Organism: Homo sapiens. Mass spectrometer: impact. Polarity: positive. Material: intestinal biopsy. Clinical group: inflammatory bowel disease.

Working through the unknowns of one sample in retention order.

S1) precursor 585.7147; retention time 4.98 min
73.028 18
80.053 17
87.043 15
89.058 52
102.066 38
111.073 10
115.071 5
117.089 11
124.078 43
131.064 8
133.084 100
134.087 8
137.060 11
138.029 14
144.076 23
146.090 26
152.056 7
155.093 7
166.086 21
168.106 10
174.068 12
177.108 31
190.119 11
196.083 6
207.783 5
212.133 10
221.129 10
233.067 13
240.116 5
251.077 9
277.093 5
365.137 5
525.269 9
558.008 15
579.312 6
Small ions: 89.058 C4H9O2+, 87.043 C4H7O2+, 73.028 C3H5O2+. Commonly read as 89.058 (polyethylene glycol unit), though other structures fit.

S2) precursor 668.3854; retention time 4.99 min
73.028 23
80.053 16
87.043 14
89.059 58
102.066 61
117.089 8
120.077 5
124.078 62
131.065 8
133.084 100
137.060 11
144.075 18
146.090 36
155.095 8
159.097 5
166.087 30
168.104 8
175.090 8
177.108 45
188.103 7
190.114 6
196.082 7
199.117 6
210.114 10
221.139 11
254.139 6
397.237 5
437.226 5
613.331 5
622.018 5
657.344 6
Small ions: 89.059 C4H9O2+, 87.043 C4H7O2+, 73.028 C3H5O2+. Commonly read as 89.059 (polyethylene glycol unit), though other structures fit.

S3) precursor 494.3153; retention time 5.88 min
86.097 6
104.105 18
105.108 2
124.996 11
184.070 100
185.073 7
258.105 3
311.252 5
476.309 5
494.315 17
Small ions: 104.105 C5H14NO+, 86.097 C5H12N+. Commonly read as 104.105 (choline), though other structures fit.

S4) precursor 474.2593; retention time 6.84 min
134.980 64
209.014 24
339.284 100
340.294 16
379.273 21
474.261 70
Candidate ion formulas, none certain: C23H41NO7P+ (score 0.16, explains 100%).
